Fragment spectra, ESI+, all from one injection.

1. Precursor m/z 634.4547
• [85.1010,8] "C6H13+"
• [89.0593,22] "C4H9O2+"
• [121.0669,6]
• [121.0990,3]
• [131.0671,3]
• [133.0860,29]
• [144.0749,3]
• [147.0805,6] "C10H11O+"
• [159.1153,3]
• [165.0903,4] "C10H13O2+"
• [173.1292,3]
• [175.0920,4]
• [177.1093,11]
• [209.1137,3]
• [247.2072,19]
• [248.2067,3]
• [257.2260,6] "C19H29+"
• [273.2216,3] "C19H29O+"
• [291.2328,16] "C19H31O2+"
• [292.2341,7]
• [335.2597,3] "C24H33N+•"
• [336.2695,3] "C24H34N+"
• [377.2709,5]
• [399.2542,3]
• [497.3086,4]
• [517.3097,5]
• [519.2963,3]
• [555.3458,3]
• [557.3319,5]
• [577.3441,5]
• [579.3162,3]
• [617.4244,21] "C33H61O10+ loss of NH3"
• [618.4268,11]
• [631.4453,4]
• [632.4267,3]
• [634.4529,100] "C33H64NO10+ precursor"
Annotation: Tentatively Nonoxynol-9, CCCCCCCCCc1ccc(OCCOCCOCCOCCOCCOCCOCCOCCOCCO)cc1 (C33H60O10, [M+NH4]+). Retention time: 6.4 min.
Possible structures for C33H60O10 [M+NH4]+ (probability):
  Nonoxynol-9, CCCCCCCCCc1ccc(OCCOCCOCCOCCOCCOCCOCCOCCOCCO)cc1, p=67%
  CCC(C)CC(C)(CC)c1ccc(OCCOCCOCCOCCOCCOCCOCCOCCOCCO)cc1, p=5%
  CCC(C)CCC(CC)c1ccc(OCCOCCOCCOCCOCCOCCOCCOCCOCCO)cc1, p=5%
  CCCCCCC(C)(C)c1ccc(OCCOCCOCCOCCOCCOCCOCCOCCOCCO)cc1, p=3%
  not listed, p=20%

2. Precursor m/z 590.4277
• [85.0998,4]
• [87.0428,4]
• [89.0595,29]
• [121.0658,9]
• [127.1488,6] "C9H19+"
• [131.0707,4] "C6H11O3+"
• [133.0854,34]
• [134.0886,4]
• [144.0790,3]
• [147.0796,4] "C10H11O+"
• [149.0937,7]
• [165.0855,3]
• [166.0917,3]
• [177.1123,19]
• [209.1181,4] "C12H17O3+"
• [221.1337,4]
• [247.2049,23] "C17H27O+"
• [248.2043,5]
• [273.2190,3]
• [291.2327,19] "C19H31O2+"
• [292.2312,4]
• [317.2395,3]
• [335.2509,5]
• [423.3120,3]
• [447.2731,3]
• [509.2645,3]
• [545.8753,4]
• [573.3972,33] "C31H57O9+ loss of NH3"
• [574.4066,15]
• [581.8899,4]
• [582.3907,3]
• [584.3763,3]
• [587.3775,3]
• [587.4097,6]
• [588.3868,4]
• [590.4262,100] "C31H60NO9+ precursor"
Annotation: [M+NH4]+ of C31H56O9; a weak lead is CCCCCCCCCc1ccc(OCCOCCOCCOCCOCCOCCOCCOCCO)cc1 or something close to it. Retention time: 6.4 min.
Possible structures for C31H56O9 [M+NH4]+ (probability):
  CCCCCCC(C)(C)c1ccc(OCCOCCOCCOCCOCCOCCOCCOCCO)cc1, p=19%
  CCCCCCCCCc1ccc(OCCOCCOCCOCCOCCOCCOCCOCCO)cc1, p=18%
  not listed, p=63%

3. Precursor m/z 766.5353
• [85.1013,10] "C6H13+"
• [87.0444,3] "C4H7O2+"
• [89.0602,21] "C4H9O2+"
• [121.0626,7]
• [133.0837,25]
• [134.0920,5]
• [147.0766,7]
• [149.0941,7]
• [163.1120,6] "C11H15O+"
• [165.0881,3]
• [166.0939,3]
• [175.0977,4] "C11H13NO+•"
• [177.1143,13]
• [221.1367,4] "C10H21O5+"
• [247.2058,20] "C17H27O+"
• [248.2075,4]
• [273.2201,3] "C19H29O+"
• [291.2325,21] "C19H31O2+"
• [292.2444,3]
• [335.2553,3] "C21H35O3+"
• [361.6724,3]
• [435.2321,3]
• [437.2505,3]
• [672.5264,4]
• [685.3776,4]
• [710.4550,3]
• [749.5069,10] "C39H73O13+ loss of NH3"
• [750.5035,4]
• [751.5101,4]
• [757.9949,3]
• [763.4315,5]
• [763.5065,7]
• [763.9664,4]
• [764.4140,5]
• [764.4553,6]
• [766.5306,100] "C39H76NO13+ precursor"
Annotation: Best ion formula, uncertain: C39H76NO13+. Retention time: 6.4 min.

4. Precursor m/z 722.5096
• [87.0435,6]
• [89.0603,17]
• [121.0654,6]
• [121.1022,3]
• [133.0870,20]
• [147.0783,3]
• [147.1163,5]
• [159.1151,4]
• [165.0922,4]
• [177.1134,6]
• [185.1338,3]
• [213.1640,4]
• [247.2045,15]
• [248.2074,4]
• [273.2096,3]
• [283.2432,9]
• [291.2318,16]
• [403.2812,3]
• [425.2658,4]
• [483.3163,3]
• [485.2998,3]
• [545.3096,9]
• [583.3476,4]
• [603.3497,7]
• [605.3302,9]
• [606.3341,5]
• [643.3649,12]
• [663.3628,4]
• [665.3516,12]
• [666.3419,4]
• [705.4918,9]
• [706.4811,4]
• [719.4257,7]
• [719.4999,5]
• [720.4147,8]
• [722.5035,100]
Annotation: The ion is C37H72NO12+. This scan alone may not settle the call. Retention time: 6.4 min.

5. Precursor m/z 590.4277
• [85.1021,2]
• [87.0445,2] "C4H7O2+"
• [89.0593,15]
• [103.0379,2] "C4H7O3+"
• [121.0630,5]
• [127.1488,2] "C9H19+"
• [131.0687,2]
• [133.0853,20]
• [134.0878,2]
• [135.0804,2] "C9H11O+"
• [147.0768,3]
• [165.0937,4]
• [166.0921,3]
• [177.1120,9]
• [209.1184,2]
• [221.1367,4]
• [247.2039,10] "C17H27O+"
• [248.2069,2]
• [291.2328,10] "C19H31O2+"
• [292.2295,3]
• [335.2585,3]
• [403.2334,2] "C20H35O8+ loss of C11H25NO"
• [447.2633,4]
• [573.4001,36] "C31H57O9+ loss of NH3"
• [574.4032,14]
• [575.4103,2]
• [584.3517,2]
• [587.4137,2]
• [588.3729,2]
• [590.4259,100] "C31H60NO9+ precursor"
Annotation: [M+NH4]+ of C31H56O9; a weak lead is CCCCCCCCCc1ccc(OCCOCCOCCOCCOCCOCCOCCOCCO)cc1 or something close to it. Retention time: 6.4 min.
Possible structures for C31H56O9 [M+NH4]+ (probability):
  CCCCCCC(C)(C)c1ccc(OCCOCCOCCOCCOCCOCCOCCOCCO)cc1, p=19%
  CCCCCCCCCc1ccc(OCCOCCOCCOCCOCCOCCOCCOCCO)cc1, p=18%
  not listed, p=63%

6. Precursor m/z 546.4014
• [85.1001,6] "C6H13+"
• [89.0596,26]
• [121.0627,16]
• [123.1177,5]
• [131.0699,5] "C6H11O3+"
• [133.0857,39]
• [135.0800,6] "C9H11O+"
• [144.0772,4]
• [147.0799,4] "C10H11O+"
• [147.1165,5] "C11H15+"
• [161.1344,8]
• [165.0898,14] "C10H13O2+"
• [175.1504,4]
• [177.1113,16]
• [193.1176,4]
• [221.1376,4]
• [231.2098,12] "C17H27+"
• [247.2064,23] "C17H27O+"
• [265.1598,5] "C19H21O+"
• [273.2247,5]
• [289.2512,5] "C20H33O+"
• [291.2332,24]
• [292.2332,8]
• [335.2621,7]
• [351.2495,4]
• [403.2287,15]
• [411.2746,6]
• [469.3194,6]
• [471.2954,9]
• [529.3726,61] "C29H53O8+ loss of NH3"
• [530.3779,33]
• [531.3820,4]
• [537.8638,7]
• [538.3608,4]
• [544.3688,5]
• [546.3993,100] "C29H56NO8+ precursor"
Annotation: [M+NH4]+ of C29H52O8; a weak lead is CCCCCCCCCc1ccc(OCCOCCOCCOCCOCCOCCOCCO)cc1 or something close to it. Retention time: 6.4 min.
Possible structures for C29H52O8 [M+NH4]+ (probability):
  CCCCCCC(C)(C)c1ccc(OCCOCCOCCOCCOCCOCCOCCO)cc1, p=21%
  CCCCCCCCCc1ccc(OCCOCCOCCOCCOCCOCCOCCO)cc1, p=12%
  not listed, p=67%

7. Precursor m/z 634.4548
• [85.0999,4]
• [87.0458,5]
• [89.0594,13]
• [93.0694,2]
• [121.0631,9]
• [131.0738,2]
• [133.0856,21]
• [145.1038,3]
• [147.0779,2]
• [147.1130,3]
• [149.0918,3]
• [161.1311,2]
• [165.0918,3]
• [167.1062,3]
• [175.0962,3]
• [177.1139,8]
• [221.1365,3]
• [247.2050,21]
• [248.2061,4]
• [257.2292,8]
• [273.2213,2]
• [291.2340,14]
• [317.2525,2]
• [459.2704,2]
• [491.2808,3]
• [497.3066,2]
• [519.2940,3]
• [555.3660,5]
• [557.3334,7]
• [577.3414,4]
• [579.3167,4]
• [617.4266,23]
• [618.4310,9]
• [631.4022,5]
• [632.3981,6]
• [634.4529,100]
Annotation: The ion is C33H64NO10+. Retention time: 6.4 min.

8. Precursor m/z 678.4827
• [85.1031,5]
• [87.0453,5]
• [89.0600,19] "C4H9O2+"
• [93.0689,3] "C7H9+"
• [121.0634,5]
• [131.0653,2]
• [133.0858,23]
• [159.1224,3]
• [165.0925,4]
• [167.1034,3]
• [175.0915,4]
• [177.1121,11]
• [191.0853,3] "C15H11+"
• [221.1365,6]
• [247.2050,11] "C17H27O+"
• [261.2227,2]
• [287.1438,3] "C21H19O+"
• [291.2299,11] "C19H31O2+"
• [299.2363,2] "C21H31O+"
• [309.1873,3]
• [335.2604,3] "C24H33N+•"
• [345.2427,4] "C22H33O3+"
• [363.1755,2]
• [381.2145,2]
• [495.2617,2]
• [535.3156,2]
• [615.3691,2]
• [621.3685,3]
• [634.4363,4]
• [636.4164,2]
• [661.4534,11] "C35H65O11+ loss of NH3"
• [662.4607,6]
• [675.3864,5]
• [675.4579,5]
• [676.4230,2]
• [678.4782,100] "C35H68NO11+ precursor"
Annotation: C35H68NO11+; most likely C35H64O11 as [M+NH4]+. No structure assigned. Retention time: 6.4 min.
Possible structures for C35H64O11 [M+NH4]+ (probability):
  CCCCCCCCCc1ccc(OCCOCCOCCOCCOCCOCCOCCOCCOCCOCCO)cc1, p=26%
  CCCCCCC(C)(C)c1ccc(OCCOCCOCCOCCOCCOCCOCCOCCOCCOCCO)cc1, p=16%
  CC(C)CC(C)CC(C)c1ccc(OCCOCCOCCOCCOCCOCCOCCOCCOCCOCCO)cc1, p=4%
  not listed, p=54%

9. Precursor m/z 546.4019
• [85.1018,7] "C6H13+"
• [87.0426,6]
• [89.0602,31]
• [90.0615,5]
• [121.0637,16] "C8H9O+"
• [133.0864,34]
• [134.0899,6]
• [135.1175,5] "C10H15+"
• [147.0849,4]
• [147.1158,7] "C11H15+"
• [149.0938,5]
• [165.0901,12] "C10H13O2+"
• [165.1629,3] "C12H21+"
• [175.1458,5]
• [177.1116,16]
• [203.1880,3]
• [209.1136,5]
• [210.1234,4]
• [221.1419,3]
• [231.2109,14] "C17H27+"
• [247.2058,25] "C17H27O+"
• [248.2137,4]
• [289.2531,5] "C20H33O+"
• [291.2306,25] "C19H31O2+"
• [335.2583,10]
• [351.2524,8]
• [403.2316,19] "C20H35O8+ loss of C9H21N"
• [411.2729,7]
• [412.2688,3]
• [471.2940,21]
• [529.3724,75] "C29H53O8+ loss of NH3"
• [530.3745,22]
• [531.3734,4]
• [543.3463,4]
• [546.3975,100] "C29H56NO8+ precursor"
Annotation: [M+NH4]+ of C29H52O8; a weak lead is CCCCCCCCCc1ccc(OCCOCCOCCOCCOCCOCCOCCO)cc1 or something close to it. Retention time: 6.4 min.
Possible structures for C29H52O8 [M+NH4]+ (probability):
  CCCCCCC(C)(C)c1ccc(OCCOCCOCCOCCOCCOCCOCCO)cc1, p=21%
  CCCCCCCCCc1ccc(OCCOCCOCCOCCOCCOCCOCCO)cc1, p=12%
  not listed, p=67%

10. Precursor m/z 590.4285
• [85.1012,9] "C6H13+"
• [87.0435,3] "C4H7O2+"
• [89.0598,20]
• [119.0836,3]
• [121.0646,5] "C8H9O+"
• [122.0705,3]
• [127.1473,2] "C9H19+"
• [133.0852,19]
• [134.0890,3]
• [135.0789,3]
• [147.0824,5]
• [149.0982,3]
• [163.1141,2]
• [165.0897,8] "C10H13O2+"
• [175.0969,2] "C8H15O4+"
• [193.1243,7]
• [207.1372,3] "C13H19O2+"
• [209.1213,6]
• [221.1387,3]
• [247.2064,22] "C17H27O+"
• [248.2047,3]
• [291.2298,21] "C19H31O2+"
• [317.2461,3] "C21H33O2+"
• [335.2658,2]
• [447.2676,4]
• [511.3219,3]
• [523.2913,2]
• [529.3736,2] "C29H53O8+ loss of C2H7NO"
• [533.3112,3]
• [573.3401,3]
• [573.4023,47]
• [574.4016,8]
• [575.4065,3]
• [587.3490,3]
• [588.3359,2]
• [590.4257,100] "C31H60NO9+ precursor"
Annotation: Best ion formula, uncertain: C31H60NO9+. Likely class: Phenol ethers. Retention time: 6.4 min.

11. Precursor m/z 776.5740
• [89.0603,21] "C4H9O2+"
• [117.0894,3]
• [133.0862,21]
• [134.0873,3]
• [155.0872,2]
• [177.1121,10]
• [221.1364,3]
• [247.2080,3]
• [251.0496,3]
• [283.2601,4]
• [307.1119,4]
• [315.2928,6] "C22H37N+•"
• [363.1694,6]
• [365.1781,2] "C16H29O9+"
• [419.2325,6]
• [420.2419,3]
• [422.2673,2] "C27H36NO3+"
• [475.3004,17]
• [476.3008,3]
• [477.3010,4]
• [481.2816,3]
• [639.3734,3]
• [659.4736,4] "C36H67O10+ loss of C2H15NO4"
• [661.3756,3]
• [677.4847,37] "C36H69O11+ loss of C2H13NO3"
• [678.4888,16]
• [679.4877,2]
• [699.5236,4] "C36H75O12+ loss of C2H7NO2"
• [720.3986,3]
• [759.5395,8]
• [760.5401,4]
• [772.3810,3]
• [772.4623,3]
• [773.4081,4]
• [773.4564,3]
• [776.5756,100] "C38H82NO14+ precursor"
Annotation: Best ion formula, uncertain: C38H82NO14+. Retention time: 6.5 min.
Possible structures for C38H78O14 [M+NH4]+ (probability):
  CCCCCCCCCCCCOCCOCCOCCOCCOCCOCCOCCOCCOCCOCCOCCOCCOCCO, p=49%
  not listed, p=51%

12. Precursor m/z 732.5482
• [81.0745,4]
• [85.0993,9]
• [87.0440,8] "C4H7O2+"
• [89.0604,20] "C4H9O2+"
• [98.9831,4]
• [117.0909,9] "C6H13O2+"
• [121.1009,4] "C9H13+"
• [133.0852,24]
• [135.0795,5] "C9H11O+"
• [161.1280,3]
• [174.1414,3]
• [177.1118,13]
• [189.1619,4]
• [209.1189,3]
• [239.0845,3]
• [267.1664,3]
• [285.1881,3]
• [291.2293,4]
• [301.2767,5] "C21H35N+•"
• [337.2509,4] "C24H33O+"
• [355.2511,3]
• [398.2459,3]
• [415.2867,3]
• [429.2402,3]
• [497.2865,3]
• [503.9709,3]
• [519.3329,3]
• [633.4567,47] "C34H65O10+ loss of C2H13NO3"
• [634.4624,14]
• [635.4587,5]
• [715.5214,9] "C36H75O13+ loss of NH3"
• [716.5367,4]
• [728.4747,4]
• [729.4084,3]
• [730.4953,8]
• [732.5473,100] "C36H78NO13+ precursor"
Annotation: Best ion formula, uncertain: C36H78NO13+. Retention time: 6.5 min.
Possible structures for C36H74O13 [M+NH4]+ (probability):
  CCCCCCCCCCCCOCCOCCOCCOCCOCCOCCOCCOCCOCCOCCOCCOCCO, p=39%
  not listed, p=61%

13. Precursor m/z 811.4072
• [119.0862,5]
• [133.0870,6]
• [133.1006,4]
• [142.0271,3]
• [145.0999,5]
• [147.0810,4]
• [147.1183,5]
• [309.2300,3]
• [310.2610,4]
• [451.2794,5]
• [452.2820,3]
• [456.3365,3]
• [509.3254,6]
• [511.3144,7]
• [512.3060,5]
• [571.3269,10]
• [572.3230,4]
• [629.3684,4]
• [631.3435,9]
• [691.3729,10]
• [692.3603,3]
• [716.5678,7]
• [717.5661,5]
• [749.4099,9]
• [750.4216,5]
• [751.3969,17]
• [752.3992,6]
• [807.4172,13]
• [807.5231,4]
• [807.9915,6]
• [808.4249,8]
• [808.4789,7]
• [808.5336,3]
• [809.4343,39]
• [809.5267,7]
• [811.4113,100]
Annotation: Best ion formula, uncertain: C39H64NaO16+. This scan alone may not settle the call. Retention time: 6.5 min.

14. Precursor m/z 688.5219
• [85.1025,9]
• [87.0441,6] "C4H7O2+"
• [89.0588,22] "C4H9O2+"
• [90.0611,4]
• [93.0704,3] "C7H9+"
• [99.1179,4]
• [113.1292,3]
• [127.1488,5] "C9H19+"
• [133.0848,27]
• [134.0920,5]
• [169.1909,3]
• [177.1152,11]
• [186.0350,3]
• [219.1230,3] "C10H19O5+"
• [223.1562,4] "C13H21NO2+•"
• [242.2840,4] "C16H36N+"
• [247.2052,4] "C17H27O+"
• [257.2485,3] "C16H33O2+"
• [259.2117,3]
• [289.1907,3]
• [309.1983,4]
• [355.1923,16]
• [505.6148,3]
• [571.4191,7] "C32H59O8+ loss of C2H15NO4"
• [572.4322,5]
• [589.4265,35] "C32H61O9+ loss of C2H13NO3"
• [590.4297,12]
• [591.4357,3]
• [611.4764,5]
• [671.4905,9] "C34H71O12+ loss of NH3"
• [672.5005,8]
• [681.4268,3]
• [685.4575,4]
• [686.3676,3]
• [686.8765,4]
• [688.5213,100] "C34H74NO12+ precursor"
Annotation: Best ion formula, uncertain: C34H74NO12+. Retention time: 6.5 min.

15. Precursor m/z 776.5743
• [85.0988,4]
• [87.0412,5]
• [89.0590,18] "C4H9O2+"
• [131.0673,4]
• [133.0844,25]
• [134.0855,4]
• [177.1095,12]
• [221.1402,5]
• [251.0466,10]
• [252.1963,4] "C15H26NO2+"
• [307.1127,8]
• [323.2546,4]
• [327.2029,4]
• [363.1746,11]
• [364.1820,5]
• [419.2456,5]
• [455.3380,6]
• [475.2975,20]
• [655.3799,5]
• [659.4614,10]
• [677.4828,100] "C36H69O11+ loss of C2H13NO3"
• [678.4862,44]
• [679.4964,11] "C36H71O11+ loss of C2H11NO3"
• [680.4886,4]
• [699.4333,5]
• [724.4652,7]
• [759.5489,10] "C38H79O14+ loss of NH3"
• [760.5484,5]
• [773.4625,4]
• [774.4747,4]
• [774.5042,4]
• [776.5734,73] "C38H82NO14+ precursor"
Annotation: [M+NH4]+ of C38H78O14; a weak lead is CCCCCCCCCCCCOCCOCCOCCOCCOCCOCCOCCOCCOCCOCCOCCOCCOCCO or something close to it. This scan alone may not settle the call. Retention time: 6.5 min.
Possible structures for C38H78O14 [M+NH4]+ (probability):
  CCCCCCCCCCCCOCCOCCOCCOCCOCCOCCOCCOCCOCCOCCOCCOCCOCCO, p=62%
  not listed, p=38%

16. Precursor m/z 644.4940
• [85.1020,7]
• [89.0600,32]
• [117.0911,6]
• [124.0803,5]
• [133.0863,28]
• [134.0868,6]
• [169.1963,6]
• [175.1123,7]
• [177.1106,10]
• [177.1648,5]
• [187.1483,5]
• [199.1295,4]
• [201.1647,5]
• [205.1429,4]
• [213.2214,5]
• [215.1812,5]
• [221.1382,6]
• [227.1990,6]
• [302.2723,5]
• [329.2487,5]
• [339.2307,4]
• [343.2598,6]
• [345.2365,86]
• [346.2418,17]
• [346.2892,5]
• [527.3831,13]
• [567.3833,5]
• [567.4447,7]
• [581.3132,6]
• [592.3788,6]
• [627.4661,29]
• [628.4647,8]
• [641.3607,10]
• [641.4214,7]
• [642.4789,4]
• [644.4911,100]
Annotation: Best ion formula, uncertain: C32H70NO11+. Retention time: 6.5 min.

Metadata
Sample origin: Homo sapiens
Instrument: maXis impact HD
Study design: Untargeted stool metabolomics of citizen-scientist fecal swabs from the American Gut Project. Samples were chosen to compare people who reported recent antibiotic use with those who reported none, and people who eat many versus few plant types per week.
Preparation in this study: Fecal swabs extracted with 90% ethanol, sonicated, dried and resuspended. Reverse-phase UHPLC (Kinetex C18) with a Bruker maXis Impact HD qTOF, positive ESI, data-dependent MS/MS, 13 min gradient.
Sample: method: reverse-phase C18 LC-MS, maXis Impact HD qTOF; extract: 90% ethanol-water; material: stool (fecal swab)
Project: American Gut Phase 1 - Metabolomics
